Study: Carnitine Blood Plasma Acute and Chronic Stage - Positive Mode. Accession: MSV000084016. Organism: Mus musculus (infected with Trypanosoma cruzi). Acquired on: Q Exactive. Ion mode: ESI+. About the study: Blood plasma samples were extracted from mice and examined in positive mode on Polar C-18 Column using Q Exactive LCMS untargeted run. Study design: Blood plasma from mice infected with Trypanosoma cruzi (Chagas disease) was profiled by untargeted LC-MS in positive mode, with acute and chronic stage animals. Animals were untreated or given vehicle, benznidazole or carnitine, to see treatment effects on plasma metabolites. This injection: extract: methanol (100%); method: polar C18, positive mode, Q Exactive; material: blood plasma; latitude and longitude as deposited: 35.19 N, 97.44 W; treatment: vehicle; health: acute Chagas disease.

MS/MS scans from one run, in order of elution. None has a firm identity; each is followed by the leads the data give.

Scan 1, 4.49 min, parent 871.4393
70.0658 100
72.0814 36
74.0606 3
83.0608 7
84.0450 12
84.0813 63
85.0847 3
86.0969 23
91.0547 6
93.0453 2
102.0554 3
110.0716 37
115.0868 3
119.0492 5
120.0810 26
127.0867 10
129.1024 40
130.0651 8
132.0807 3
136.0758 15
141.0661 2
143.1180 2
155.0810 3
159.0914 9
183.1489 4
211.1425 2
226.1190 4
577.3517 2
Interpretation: By mass alone: 159.0914 C10H11N2+, 130.0651 C9H8N+, 120.0810 C8H10N+, 110.0716 C5H8N3+, 91.0547 C7H7+, 86.0969 C5H12N+, 84.0813 C5H10N+, 84.0450 C4H6NO+, 83.0608 C4H7N2+, 72.0814 C4H10N+, 70.0658 C4H8N+. Commonly read as 120.0810 (phenylalanine immonium), 110.0716 (histidine immonium), 86.0969 (leucine or isoleucine immonium), though other structures fit.

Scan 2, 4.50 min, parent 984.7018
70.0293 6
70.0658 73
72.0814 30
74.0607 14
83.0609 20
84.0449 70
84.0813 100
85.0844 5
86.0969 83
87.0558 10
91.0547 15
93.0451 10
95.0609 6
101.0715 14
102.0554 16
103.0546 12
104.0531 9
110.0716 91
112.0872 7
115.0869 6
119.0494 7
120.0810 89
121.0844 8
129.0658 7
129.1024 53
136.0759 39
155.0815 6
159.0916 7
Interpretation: By mass alone: 159.0916 C10H11N2+, 129.0658 C5H9N2O2+, 120.0810 C8H10N+, 115.0869 C5H11N2O+, 112.0872 C5H10N3+, 110.0716 C5H8N3+, 103.0546 C8H7+, 102.0554 C4H8NO2+, 101.0715 C4H9N2O+, 95.0609 C5H7N2+, 93.0451 C5H5N2+, 91.0547 C7H7+, 87.0558 C3H7N2O+, 86.0969 C5H12N+, 84.0813 C5H10N+, 84.0449 C4H6NO+, 83.0609 C4H7N2+, 74.0607 C3H8NO+, 72.0814 C4H10N+, 70.0658 C4H8N+, 70.0293 C3H4NO+. Commonly read as 120.0810 (phenylalanine immonium), 110.0716 (histidine immonium), 91.0547 (benzyl or tropylium), though other structures fit.

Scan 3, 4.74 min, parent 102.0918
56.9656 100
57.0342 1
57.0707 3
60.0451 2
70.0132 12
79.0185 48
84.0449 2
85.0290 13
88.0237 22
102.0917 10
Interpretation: Tentative composition C5H12NO+. May be an in-source fragment. Much of the strong signal is not assigned to this ion.

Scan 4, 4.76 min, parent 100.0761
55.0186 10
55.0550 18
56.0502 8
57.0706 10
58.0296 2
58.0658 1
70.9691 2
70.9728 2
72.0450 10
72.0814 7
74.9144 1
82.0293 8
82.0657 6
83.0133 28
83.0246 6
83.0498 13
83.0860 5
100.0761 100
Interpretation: C5H10NO+; most likely C5H9NO as [M+H]+. No structure assigned.
Peak assignments: 55.0186: C3H3O+; 55.0550: C4H7+; 56.0502: C3H6N+; 57.0706: C4H9+; 58.0296: C2H4NO+; 58.0658: C3H8N+; 72.0450: C3H6NO+; 72.0814: C4H10N+; 82.0657: C5H8N+; 83.0498: C5H7O+; 100.0761: C5H10NO+ precursor

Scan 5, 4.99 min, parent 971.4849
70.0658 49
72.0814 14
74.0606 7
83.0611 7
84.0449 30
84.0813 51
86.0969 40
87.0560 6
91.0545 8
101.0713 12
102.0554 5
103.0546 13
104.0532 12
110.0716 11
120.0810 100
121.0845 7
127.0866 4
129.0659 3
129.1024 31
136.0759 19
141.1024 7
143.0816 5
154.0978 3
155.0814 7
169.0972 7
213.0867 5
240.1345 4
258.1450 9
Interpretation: By mass alone: 120.0810 C8H10N+, 110.0716 C5H8N3+, 103.0546 C8H7+, 101.0713 C4H9N2O+, 91.0545 C7H7+, 87.0560 C3H7N2O+, 86.0969 C5H12N+, 84.0813 C5H10N+, 84.0449 C4H6NO+, 83.0611 C4H7N2+, 74.0606 C3H8NO+, 72.0814 C4H10N+, 70.0658 C4H8N+. Commonly read as 120.0810 (phenylalanine immonium), 86.0969 (leucine or isoleucine immonium), 84.0813 (lysine or pipecolate immonium), though other structures fit.

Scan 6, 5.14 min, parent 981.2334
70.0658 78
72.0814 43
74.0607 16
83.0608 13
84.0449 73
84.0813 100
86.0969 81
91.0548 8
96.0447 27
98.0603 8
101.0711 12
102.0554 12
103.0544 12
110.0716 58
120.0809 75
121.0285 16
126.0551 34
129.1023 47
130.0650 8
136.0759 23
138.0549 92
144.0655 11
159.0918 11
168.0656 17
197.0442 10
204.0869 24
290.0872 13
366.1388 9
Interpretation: By mass alone: 159.0918 C10H11N2+, 144.0655 C6H10NO3+, 130.0650 C9H8N+, 120.0809 C8H10N+, 110.0716 C5H8N3+, 103.0544 C8H7+, 102.0554 C4H8NO2+, 101.0711 C4H9N2O+, 98.0603 C5H8NO+, 96.0447 C5H6NO+, 91.0548 C7H7+, 86.0969 C5H12N+, 84.0813 C5H10N+, 84.0449 C4H6NO+, 83.0608 C4H7N2+, 74.0607 C3H8NO+, 72.0814 C4H10N+, 70.0658 C4H8N+. Commonly read as 120.0809 (phenylalanine immonium), 110.0716 (histidine immonium), 86.0969 (leucine or isoleucine immonium), though other structures fit.

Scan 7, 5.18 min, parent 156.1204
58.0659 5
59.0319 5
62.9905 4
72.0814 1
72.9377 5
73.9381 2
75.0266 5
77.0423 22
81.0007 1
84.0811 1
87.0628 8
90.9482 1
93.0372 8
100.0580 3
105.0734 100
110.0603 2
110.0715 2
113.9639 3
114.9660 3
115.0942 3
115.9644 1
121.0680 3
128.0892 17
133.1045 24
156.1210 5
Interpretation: Precursor loses C2H4 to 128.0892.

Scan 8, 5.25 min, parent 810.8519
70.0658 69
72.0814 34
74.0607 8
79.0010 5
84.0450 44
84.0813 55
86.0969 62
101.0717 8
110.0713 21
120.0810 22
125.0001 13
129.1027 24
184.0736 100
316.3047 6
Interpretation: By mass alone: 129.1027 C6H13N2O+, 120.0810 C8H10N+, 110.0713 C5H8N3+, 101.0717 C4H9N2O+, 86.0969 C5H12N+, 84.0813 C5H10N+, 84.0450 C4H6NO+, 74.0607 C3H8NO+, 72.0814 C4H10N+, 70.0658 C4H8N+. Commonly read as 120.0810 (phenylalanine immonium), 110.0713 (histidine immonium), 84.0813 (lysine or pipecolate immonium), though other structures fit.

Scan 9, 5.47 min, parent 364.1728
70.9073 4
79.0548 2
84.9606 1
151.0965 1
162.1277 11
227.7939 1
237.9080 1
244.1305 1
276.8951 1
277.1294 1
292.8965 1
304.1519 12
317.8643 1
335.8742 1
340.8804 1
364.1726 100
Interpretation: Tentative composition C17H27NNaO6+.
Peak assignments: 79.0548: C6H7+; 151.0965: C6H15O4+; 162.1277: C11H16N+; 244.1305: C13H19NNaO2+; 304.1519: C15H23NNaO4+; 364.1726: C17H27NNaO6+ precursor

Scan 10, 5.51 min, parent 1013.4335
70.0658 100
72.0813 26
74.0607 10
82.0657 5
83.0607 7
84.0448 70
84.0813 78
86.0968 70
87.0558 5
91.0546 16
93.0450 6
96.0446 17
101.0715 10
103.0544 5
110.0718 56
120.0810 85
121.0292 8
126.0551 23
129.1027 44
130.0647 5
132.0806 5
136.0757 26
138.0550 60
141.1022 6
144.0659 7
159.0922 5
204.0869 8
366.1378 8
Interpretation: By mass alone: 144.0659 C6H10NO3+, 132.0806 C9H10N+, 130.0647 C9H8N+, 129.1027 C6H13N2O+, 120.0810 C8H10N+, 103.0544 C8H7+, 101.0715 C4H9N2O+, 96.0446 C5H6NO+, 93.0450 C5H5N2+, 91.0546 C7H7+, 87.0558 C3H7N2O+, 86.0968 C5H12N+, 84.0813 C5H10N+, 84.0448 C4H6NO+, 83.0607 C4H7N2+, 82.0657 C5H8N+, 74.0607 C3H8NO+, 72.0813 C4H10N+, 70.0658 C4H8N+. Commonly read as 120.0810 (phenylalanine immonium), 91.0546 (benzyl or tropylium), 86.0968 (leucine or isoleucine immonium), though other structures fit.

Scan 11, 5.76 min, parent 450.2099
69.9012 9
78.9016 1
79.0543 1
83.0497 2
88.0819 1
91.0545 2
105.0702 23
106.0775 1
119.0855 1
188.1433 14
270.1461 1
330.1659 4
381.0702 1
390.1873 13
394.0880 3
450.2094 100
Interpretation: By mass alone: 119.0855 C9H11+, 105.0702 C8H9+, 91.0545 C7H7+, 83.0497 C5H7O+, 79.0543 C6H7+.

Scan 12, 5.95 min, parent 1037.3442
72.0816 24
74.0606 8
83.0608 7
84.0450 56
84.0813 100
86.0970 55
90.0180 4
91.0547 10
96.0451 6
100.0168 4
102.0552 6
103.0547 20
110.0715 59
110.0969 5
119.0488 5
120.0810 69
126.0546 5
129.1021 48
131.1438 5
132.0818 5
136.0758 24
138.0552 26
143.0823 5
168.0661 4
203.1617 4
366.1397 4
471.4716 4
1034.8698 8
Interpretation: By mass alone: 120.0810 C8H10N+, 110.0715 C5H8N3+, 103.0547 C8H7+, 102.0552 C4H8NO2+, 96.0451 C5H6NO+, 91.0547 C7H7+, 86.0970 C5H12N+, 84.0813 C5H10N+, 84.0450 C4H6NO+, 83.0608 C4H7N2+, 74.0606 C3H8NO+, 72.0816 C4H10N+. Commonly read as 120.0810 (phenylalanine immonium), 110.0715 (histidine immonium), 86.0970 (leucine or isoleucine immonium), though other structures fit.

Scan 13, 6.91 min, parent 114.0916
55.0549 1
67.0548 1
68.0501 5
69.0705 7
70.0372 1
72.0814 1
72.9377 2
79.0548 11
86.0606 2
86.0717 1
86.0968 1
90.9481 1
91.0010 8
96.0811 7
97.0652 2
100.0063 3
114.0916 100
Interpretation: C6H12NO+; most likely C6H11NO as [M+H]+. No structure assigned.
Peak assignments: 55.0549: C4H7+; 67.0548: C5H7+; 68.0501: C4H6N+; 69.0705: C5H9+; 72.0814: C4H10N+; 79.0548: C6H7+; 86.0606: C4H8NO+; 86.0968: C5H12N+; 96.0811: C6H10N+; 97.0652: C6H9O+; 114.0916: C6H12NO+ precursor
Possible structures (probability): Caprolactam, OC1=NCCCCC1 as [M+H]+ 12%; Aminocaproic acid, NCCCCCC(=O)O as [M+H-H2O]+ 4%; Leucine, CC(C)CC(N)C(=O)O as [M+H-H2O]+ 4%; 3-iminohexan-2-one, CCCC(=N)C(C)=O as [M+H]+ 3%; other 77%

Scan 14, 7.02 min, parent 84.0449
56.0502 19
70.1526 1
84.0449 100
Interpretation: C4H6NO+; most likely C4H5NO as [M+H]+. No structure assigned. This scan alone may not settle the call.
Peak assignments: 56.0502: C3H6N+; 84.0449: C4H6NO+ precursor

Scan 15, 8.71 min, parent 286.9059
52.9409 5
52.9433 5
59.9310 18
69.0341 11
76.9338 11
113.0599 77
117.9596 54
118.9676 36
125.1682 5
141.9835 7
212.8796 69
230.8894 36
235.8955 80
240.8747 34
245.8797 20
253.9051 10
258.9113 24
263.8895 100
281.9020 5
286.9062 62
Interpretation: Likely inorganic or metal-containing ion.

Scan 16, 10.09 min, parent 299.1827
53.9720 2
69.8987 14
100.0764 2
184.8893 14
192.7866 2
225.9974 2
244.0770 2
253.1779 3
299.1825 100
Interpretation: Precursor loses CH2O2 to 253.1779.
